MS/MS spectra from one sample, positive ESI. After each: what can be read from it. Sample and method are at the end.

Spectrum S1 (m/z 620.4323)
603.4105 100 C32H59O10+ / 620.4341 89 precursor / 277.2134 77 / 233.1896 33 C16H25O+ / 321.2430 32 C20H33O3+ / 133.0876 27 C6H13O3+ / 177.1117 26 C8H17O4+ / 259.2042 24 C18H27O+ / 491.2732 14 / 89.0598 14 C4H9O2+ / 209.1205 14 / 191.1064 14 C12H15O2+ / 221.1354 13 C17H17+ / 165.0919 13 C10H13O2+ / 211.1306 12 / 303.2339 12 C20H31O2+ / 265.1688 7 / 121.0634 7 / 309.1869 7 C21H25O2+ / 87.0429 6 C4H7O2+ / 147.0746 6 / 239.1629 5 C14H23O3+ / 491.2908 5 C24H43O10+ / 175.1006 5 / 253.1395 4 / 603.4565 4 / 165.1035 3 / 219.1485 3
Likely formula C32H58O10 ([M+NH4]+, ion C32H62NO10+). RT 1291 s.
Candidates for C32H58O10 [M+NH4]+, with the chance of each: 0.43 CCCCCCCCc1ccc(OCCOCCOCCOCCOCCOCCOCCOCCOCCO)cc1; 0.09 CC(C)CCCCCc1ccc(OCCOCCOCCOCCOCCOCCOCCOCCOCCO)cc1; 0.05 CCCCCCCCc1ccccc1OCCOCCOCCOCCOCCOCCOCCOCCOCCO; 0.43 not listed

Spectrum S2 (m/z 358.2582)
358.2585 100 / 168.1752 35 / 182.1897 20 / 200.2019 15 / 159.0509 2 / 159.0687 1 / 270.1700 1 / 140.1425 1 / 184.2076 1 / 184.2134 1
Formula candidates: C19H36NO5+ 0.69. Top candidate: [M+H]+ of C19H35NO5. If C19H36NO5+: assigned ions: 200.2019 C12H26NO+, 182.1897 C12H24N+, 168.1752 C11H22N+. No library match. RT 1293 s.

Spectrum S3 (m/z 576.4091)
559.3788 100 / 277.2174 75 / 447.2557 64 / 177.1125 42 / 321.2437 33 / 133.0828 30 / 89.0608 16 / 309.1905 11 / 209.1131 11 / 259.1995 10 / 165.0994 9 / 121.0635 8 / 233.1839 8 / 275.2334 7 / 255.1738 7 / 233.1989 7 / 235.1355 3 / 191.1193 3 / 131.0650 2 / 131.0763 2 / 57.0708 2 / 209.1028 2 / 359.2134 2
The ion is C30H58NO9+. RT 1294 s.

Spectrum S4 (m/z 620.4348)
277.2184 100 C18H29O2+ / 603.4092 61 C32H59O10+ / 321.2444 47 C20H33O3+ / 233.1914 41 C16H25O+ / 177.1111 38 C8H17O4+ / 133.0837 33 / 603.4340 30 / 89.0622 24 / 209.1156 22 / 447.2671 21 / 559.3994 21 / 603.3842 20 / 491.2831 17 C24H43O10+ / 403.2596 16 / 221.1440 15 / 259.2023 13 / 57.0756 10 / 219.1177 10 C17H15+ / 165.0841 9 / 491.2596 7 / 275.2421 7 / 265.1606 7 C19H21O+ / 255.1558 7 / 175.1116 7 C12H15O+ / 309.1814 6 / 165.0985 6 / 279.1590 6 C16H23O4+ / 265.1808 5 C16H25O3+
Tentative composition C32H62NO10+. Class: Phenol ethers. RT 1294 s.

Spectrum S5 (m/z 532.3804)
515.3628 100 C28H51O8+ / 532.3883 48 precursor / 277.2166 44 C18H29O2+ / 403.2318 43 C20H35O8+ / 133.0863 23 / 515.3335 22 / 177.1109 14 / 165.0937 13 / 233.1940 9 / 89.0593 8 / 209.1172 8 C12H17O3+ / 321.2422 8 / 315.1725 8 / 233.1823 7 / 221.1385 7 / 359.2138 7 / 121.0681 7 / 177.1274 4 C12H17O+ / 235.1313 4 / 341.2022 2 / 321.2585 2
Likely CC(C)(C)CC(C)(C)c1ccc(OCCOCCOCCOCCOCCOCCOCCO)cc1 (C28H50O8, [M+NH4]+). RT 1295 s.
Candidates for C28H50O8 [M+NH4]+, with the chance of each: 0.71 CC(C)(C)CC(C)(C)c1ccc(OCCOCCOCCOCCOCCOCCOCCO)cc1; 0.03 CCCCCC(C)(C)c1ccc(OCCOCCOCCOCCOCCOCCOCCO)cc1; 0.26 not listed

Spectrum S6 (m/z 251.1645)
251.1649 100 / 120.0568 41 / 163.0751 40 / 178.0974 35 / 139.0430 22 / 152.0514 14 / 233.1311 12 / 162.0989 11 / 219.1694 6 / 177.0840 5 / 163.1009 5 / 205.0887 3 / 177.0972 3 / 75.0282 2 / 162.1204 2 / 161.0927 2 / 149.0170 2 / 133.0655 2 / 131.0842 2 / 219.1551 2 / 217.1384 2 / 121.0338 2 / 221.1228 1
Tentative composition C15H23O3+. This ion alone may not settle the call. RT 1297 s.

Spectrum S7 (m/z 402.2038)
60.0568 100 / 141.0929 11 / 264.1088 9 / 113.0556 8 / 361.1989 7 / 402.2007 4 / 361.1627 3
Fragments with one fitting formula: 141.0929 C8H13O2+. Formula candidates: C21H28N3O5+ 0.09. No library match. RT 1316 s.

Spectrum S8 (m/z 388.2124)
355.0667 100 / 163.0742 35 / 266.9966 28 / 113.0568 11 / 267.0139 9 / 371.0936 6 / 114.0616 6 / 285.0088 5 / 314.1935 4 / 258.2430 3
Likely siloxane background ion. This scan alone may not settle the call. RT 1318 s.

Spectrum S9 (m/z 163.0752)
163.0754 100 precursor / 105.0335 17 C7H5O+ / 89.0603 4 / 135.0836 2 / 117.0969 2 / 135.1174 1 / 101.0991 1 / 117.0718 1 C9H9+ / 57.0781 1 / 107.0848 1 C8H11+ / 121.0630 1 / 107.0498 1 C7H7O+ / 145.0594 1 / 145.0747 1 / 57.0371 1
Likely formula C10H10O2 ([M+H]+, ion C10H11O2+). RT 1318 s.
Candidates for C10H10O2 [M+H]+, with the chance of each: 0.28 Benzoylacetone, CC(=O)CC(=O)c1ccccc1; 0.13 3-methyl-2,4-benzodioxepine, CC1OC=c2ccccc2=CO1; 0.13 1-cyclopenta-2,4-dien-1-ylidene-5-hydroxypent-3-en-2-one, O=C(C=CCO)C=C1C=CC=C1; 0.05 Allyl benzoate, C=CCOC(=O)c1ccccc1; 0.04 oxetan-2-yl(phenyl)methanone, O=C(c1ccccc1)C1CCO1; 0.37 not listed

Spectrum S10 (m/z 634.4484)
617.4093 100 / 291.2329 73 C19H31O2+ / 247.1990 50 / 617.4323 49 C33H61O10+ / 335.2635 29 / 491.2984 29 / 133.0857 26 C6H13O3+ / 273.2250 25 C19H29O+ / 177.1094 22 / 89.0598 20 C4H9O2+ / 265.1656 15 C12H25O6+ / 403.2551 15 / 247.2122 15 / 209.1087 13 / 209.1266 13 / 191.1073 13 C12H15O2+ / 235.1310 11 / 191.0995 10 / 279.1518 9 / 193.1127 8 / 193.1284 8 / 133.1005 6 C10H13+ / 289.2585 6 / 221.1364 6 / 165.0922 5 C10H13O2+ / 71.0865 5 C5H11+ / 147.0772 5 / 131.0680 4
The ion is C33H64NO10+. RT 1327 s.

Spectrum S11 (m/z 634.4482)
617.4287 100 C33H61O10+ / 341.1816 18 C14H29O9+ / 165.0898 14 / 291.2266 12 / 247.2029 8 / 207.1348 7 / 89.0612 7 C4H9O2+ / 617.4666 6 / 291.2398 4 / 133.0844 3
[M+NH4]+ of C33H60O10; best candidate, uncertain: Nonoxynol-9, CCCCCCCCCc1ccc(OCCOCCOCCOCCOCCOCCOCCOCCOCCO)cc1. Class: Phenol ethers. RT 1331 s.
Candidates for C33H60O10 [M+NH4]+, with the chance of each: 0.62 Nonoxynol-9, CCCCCCCCCc1ccc(OCCOCCOCCOCCOCCOCCOCCOCCOCCO)cc1; 0.07 CCC(C)CCC(CC)c1ccc(OCCOCCOCCOCCOCCOCCOCCOCCOCCO)cc1; 0.06 CCC(C)CC(C)(CC)c1ccc(OCCOCCOCCOCCOCCOCCOCCOCCOCCO)cc1; 0.04 CCCCCCC(C)(C)c1ccc(OCCOCCOCCOCCOCCOCCOCCOCCOCCO)cc1; 0.21 not listed

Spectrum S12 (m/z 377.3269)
377.3248 100 precursor / 195.1222 73 C8H19O5+ / 297.2381 63 / 133.0853 48 / 57.0725 22 / 177.1179 20 / 89.0604 16 / 324.0165 14 / 71.0904 12 / 99.1253 9 / 85.1029 8 C6H13+ / 359.2888 7 / 173.0967 6 / 151.1079 6 / 359.1457 5 / 127.1480 4 C9H19+ / 277.0804 4 / 185.1601 2
Tentative composition C21H45O5+. This scan alone may not settle the call. RT 1332 s.
Candidates for C21H44O5 [M+H]+, with the chance of each: 0.32 2-[2-[2-(2-tridecoxyethoxy)ethoxy]ethoxy]ethanol, CCCCCCCCCCCCCOCCOCCOCCOCCO; 0.68 not listed

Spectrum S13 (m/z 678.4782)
661.4520 100 C35H65O11+ / 291.2328 92 C19H31O2+ / 678.4769 67 precursor / 133.0863 49 C6H13O3+ / 177.1140 38 C8H17O4+ / 247.2052 32 C17H27O+ / 335.2538 23 / 89.0594 22 C4H9O2+ / 535.3005 16 / 165.0916 14 C10H13O2+ / 617.4158 11 / 221.1357 10 / 209.1183 10 C12H17O3+ / 175.0990 10 / 309.1995 9 / 265.1606 8 C19H21O+ / 273.2208 8 C19H29O+ / 255.1671 7 / 147.0866 6 / 289.2461 6 / 191.1076 5 C12H15O2+ / 221.1426 5 / 301.1388 5 / 71.0872 4 C5H11+ / 87.0456 4 C4H7O2+ / 85.1044 4 / 163.1204 4 / 315.1820 4 C16H27O6+
Likely formula C35H64O11 ([M+NH4]+, ion C35H68NO11+). RT 1337 s.
Candidates for C35H64O11 [M+NH4]+, with the chance of each: 0.27 CCCCCCCCCc1ccc(OCCOCCOCCOCCOCCOCCOCCOCCOCCOCCO)cc1; 0.16 CCCCCCC(C)(C)c1ccc(OCCOCCOCCOCCOCCOCCOCCOCCOCCOCCO)cc1; 0.04 CC(C)CC(C)CC(C)c1ccc(OCCOCCOCCOCCOCCOCCOCCOCCOCCOCCO)cc1; 0.53 not listed

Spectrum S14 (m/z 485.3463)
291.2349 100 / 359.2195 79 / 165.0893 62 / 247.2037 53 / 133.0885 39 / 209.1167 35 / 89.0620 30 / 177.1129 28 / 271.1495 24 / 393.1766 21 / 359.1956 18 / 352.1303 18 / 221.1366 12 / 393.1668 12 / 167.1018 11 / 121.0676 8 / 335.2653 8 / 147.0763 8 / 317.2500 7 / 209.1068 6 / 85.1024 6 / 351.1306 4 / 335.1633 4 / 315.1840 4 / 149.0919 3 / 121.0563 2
Tentative composition C27H49O7+. This scan alone may not settle the call. Much of the strong signal is not assigned to this ion. RT 1343 s.

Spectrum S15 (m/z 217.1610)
111.1170 100 C8H15+ / 217.1588 34 precursor / 129.1277 33 C8H17O+ / 199.1707 31 / 173.0844 23 / 69.0715 19 C5H9+ / 129.0719 16 C10H9+ / 155.0693 14 / 199.0991 11 / 89.0598 8 / 147.0746 7 / 111.0434 6 / 71.0868 4 C5H11+ / 71.0513 4 / 85.1029 3 / 129.0552 3 / 111.0774 3 / 143.0861 2 / 57.0723 2
Tentative composition C15H21O+. RT 1348 s.

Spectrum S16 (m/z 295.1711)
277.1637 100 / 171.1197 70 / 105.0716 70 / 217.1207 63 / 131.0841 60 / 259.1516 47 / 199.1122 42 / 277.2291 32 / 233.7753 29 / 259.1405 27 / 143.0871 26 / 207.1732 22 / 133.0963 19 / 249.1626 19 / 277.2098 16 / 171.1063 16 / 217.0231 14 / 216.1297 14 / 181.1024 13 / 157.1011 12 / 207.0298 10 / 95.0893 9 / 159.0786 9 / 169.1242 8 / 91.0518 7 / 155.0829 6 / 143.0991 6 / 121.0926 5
Precursor loses 2 H2O to 259.1516. Fragments with one fitting formula: 133.0963 C5H13N2O2+. Formula candidates: C17H27O2S+ 0.15. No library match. RT 1349 s.

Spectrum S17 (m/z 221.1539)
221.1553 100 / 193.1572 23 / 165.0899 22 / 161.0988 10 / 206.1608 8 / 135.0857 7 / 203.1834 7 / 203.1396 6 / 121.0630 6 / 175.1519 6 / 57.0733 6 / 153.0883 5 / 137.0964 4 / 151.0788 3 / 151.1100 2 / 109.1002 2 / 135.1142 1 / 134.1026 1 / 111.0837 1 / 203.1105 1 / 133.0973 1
Tentative composition C14H21O2+. This scan alone may not settle the call. RT 1361 s.

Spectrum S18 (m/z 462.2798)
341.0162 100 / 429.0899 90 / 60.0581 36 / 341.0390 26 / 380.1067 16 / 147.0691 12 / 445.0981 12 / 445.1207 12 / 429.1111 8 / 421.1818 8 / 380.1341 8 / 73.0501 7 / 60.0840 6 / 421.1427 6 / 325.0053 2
Likely siloxane background ion. RT 1400 s.

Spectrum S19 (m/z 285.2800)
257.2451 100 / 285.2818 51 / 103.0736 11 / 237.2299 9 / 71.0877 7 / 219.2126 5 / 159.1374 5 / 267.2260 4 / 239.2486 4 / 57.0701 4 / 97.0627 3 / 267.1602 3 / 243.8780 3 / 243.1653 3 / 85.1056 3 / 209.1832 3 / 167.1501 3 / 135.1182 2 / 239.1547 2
Tentative composition C18H37O2+. This scan alone may not settle the call. RT 1456 s.

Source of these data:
Acquired on: TripleTOF 5600
This injection: method: TripleTOF 5600+ positive, Phenyl-Hexyl nanoLC; run type: pooled QC
Study: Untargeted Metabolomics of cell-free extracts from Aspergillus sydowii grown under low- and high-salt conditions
